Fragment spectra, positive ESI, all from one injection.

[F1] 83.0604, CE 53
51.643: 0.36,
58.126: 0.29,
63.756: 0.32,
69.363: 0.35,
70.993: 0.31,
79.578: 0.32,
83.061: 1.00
Composition C4H7N2+; not identified further. This scan alone may not settle the call. Much of the strong signal is not assigned to this ion. Retention time: 14.1 min.

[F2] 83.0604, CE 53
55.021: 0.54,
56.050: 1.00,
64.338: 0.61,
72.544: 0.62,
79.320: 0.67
Composition C4H7N2+; not identified further. This scan alone may not settle the call. Much of the strong signal is not assigned to this ion. Retention time: 14.1 min.

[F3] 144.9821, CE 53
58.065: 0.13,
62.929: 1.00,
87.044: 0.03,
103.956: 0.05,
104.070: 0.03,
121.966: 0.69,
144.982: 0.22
Likely inorganic or metal-containing ion. Retention time: 14.1 min.

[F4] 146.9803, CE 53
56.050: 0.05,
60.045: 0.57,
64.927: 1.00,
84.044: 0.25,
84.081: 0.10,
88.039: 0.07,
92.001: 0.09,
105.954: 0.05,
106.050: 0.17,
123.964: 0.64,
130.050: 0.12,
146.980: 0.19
Likely inorganic or metal-containing ion. Retention time: 14.1 min.

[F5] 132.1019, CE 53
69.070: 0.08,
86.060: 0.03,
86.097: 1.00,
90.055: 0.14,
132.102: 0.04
Tentatively Leucine, CC(C)CC(N)C(=O)O or a related isomer (C6H13NO2, [M+H]+). Retention time: 14.1 min.
Fragment ions: 69.070 C5H9+ (CH5NO2 lost); 86.097 C5H12N+ (CH2O2 lost); 90.055 C3H8NO2+ (C3H6 lost); 132.102 C6H14NO2+ precursor
Candidates for C6H13NO2 [M+H]+, with the chance of each: Leucine, CC(C)CC(N)C(=O)O 55%; Isoleucine, CCC(C)C(N)C(=O)O 6%; other 39%

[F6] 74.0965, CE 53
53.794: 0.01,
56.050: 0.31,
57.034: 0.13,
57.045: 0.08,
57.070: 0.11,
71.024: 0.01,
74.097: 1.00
Best ion formula, uncertain: C4H12N+. The spectrum may be mixed. Retention time: 14.1 min.

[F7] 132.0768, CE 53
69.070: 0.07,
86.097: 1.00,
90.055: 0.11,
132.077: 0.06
Composition C4H10N3O2+; not identified further. Much of the strong signal is not assigned to this ion. The spectrum may be mixed. Retention time: 14.1 min.

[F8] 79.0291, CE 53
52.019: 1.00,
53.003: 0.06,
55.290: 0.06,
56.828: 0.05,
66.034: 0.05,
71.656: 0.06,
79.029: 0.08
Likely formula C4H2N2 ([M+H]+, ion C4H3N2+). Retention time: 14.1 min.
Fragment ions: 52.019 C3H2N+ (HCN lost); 79.029 C4H3N2+ precursor
Candidates for C4H2N2 [M+H]+, with the chance of each: fumaronitrile, N#CC=CC#N 12%; other 88%

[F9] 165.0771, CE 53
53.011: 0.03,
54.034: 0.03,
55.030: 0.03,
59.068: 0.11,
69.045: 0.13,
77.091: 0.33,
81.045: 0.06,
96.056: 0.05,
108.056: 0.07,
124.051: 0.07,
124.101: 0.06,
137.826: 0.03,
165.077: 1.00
Likely formula C7H8N4O ([M+H]+, ion C7H9N4O+). Retention time: 14.1 min.

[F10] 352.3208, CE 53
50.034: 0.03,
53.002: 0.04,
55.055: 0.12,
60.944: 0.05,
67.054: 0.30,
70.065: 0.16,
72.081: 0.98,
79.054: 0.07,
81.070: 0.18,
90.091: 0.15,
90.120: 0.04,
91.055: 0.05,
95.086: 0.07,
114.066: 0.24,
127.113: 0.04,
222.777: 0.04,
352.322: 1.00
Tentatively 2-(dimethylamino)ethyl (9Z,12Z)-octadeca-9,12-dienoate, CCCCCC=CCC=CCCCCCCCC(=O)OCCN(C)C or a related isomer (C22H41NO2, [M+H]+). Retention time: 14.1 min.
Fragment ions: 55.055 C4H7+; 67.054 C5H7+; 70.065 C4H8N+; 72.081 C4H10N+; 79.054 C6H7+; 81.070 C6H9+; 90.091 C4H12NO+; 91.055 C7H7+; 95.086 C7H11+; 352.322 C22H42NO2+ precursor
Candidates for C22H41NO2 [M+H]+, with the chance of each: 2-(dimethylamino)ethyl (9Z,12Z)-octadeca-9,12-dienoate, CCCCCC=CCC=CCCCCCCCC(=O)OCCN(C)C 55%; N-(1-hydroxybutan-2-yl)octadeca-9,12-dienamide, CCCCCC=CCC=CCCCCCCCC(=O)NC(CC)CO 5%; other 40%

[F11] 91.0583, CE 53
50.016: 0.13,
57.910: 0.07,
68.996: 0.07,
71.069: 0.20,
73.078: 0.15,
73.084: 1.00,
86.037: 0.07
Composition C3H8NO2+; not identified further. The selected precursor is its M+1 isotope peak. Retention time: 14.1 min.

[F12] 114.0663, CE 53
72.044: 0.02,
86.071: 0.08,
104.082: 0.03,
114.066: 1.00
[M+H]+ of C4H7N3O, probably Creatinine, CN1CC(=O)NC1=N. Retention time: 14.2 min.
Fragment ions: 72.044 C3H6NO+ (CH2N2 lost); 86.071 C3H8N3+ (CO lost); 114.066 C4H8N3O+ precursor
Candidates, with the chance of each: Creatinine, CN1CC(=O)NC1=N as [M+H]+ 71%; Creatine, CN(CC(=O)O)C(=N)N as [M+H-H2O]+ 5%; other 24%

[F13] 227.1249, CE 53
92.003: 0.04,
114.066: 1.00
Composition C8H15N6O2+; not identified further. This scan alone may not settle the call. Retention time: 14.2 min.
Fragment ions: 114.066 C4H8N3O+

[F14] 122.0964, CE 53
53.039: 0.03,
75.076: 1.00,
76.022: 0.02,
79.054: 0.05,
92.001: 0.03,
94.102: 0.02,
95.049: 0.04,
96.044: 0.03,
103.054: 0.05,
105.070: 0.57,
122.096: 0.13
Composition C8H12N+; not identified further. Much of the strong signal is not assigned to this ion. The spectrum may be mixed. Retention time: 14.2 min.

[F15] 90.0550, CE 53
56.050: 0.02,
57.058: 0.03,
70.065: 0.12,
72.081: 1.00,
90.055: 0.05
Best ion formula, uncertain: C3H8NO2+. Much of the strong signal is not assigned to this ion. Retention time: 14.2 min.

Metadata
Sample origin: Mus musculus
Acquired on: Thermo Q Exactive Orbitrap
Material: duodenum intestinal content
Dose: 3 µg per mouse
Time: 4 h after injection
Treatment: intracerebroventricular leptin
This injection: treatment group: Leptin; chromatography: HILIC; Merck SeQuant ZIC-HILIC (150 x 2.1 mm, 5 µm)
Study: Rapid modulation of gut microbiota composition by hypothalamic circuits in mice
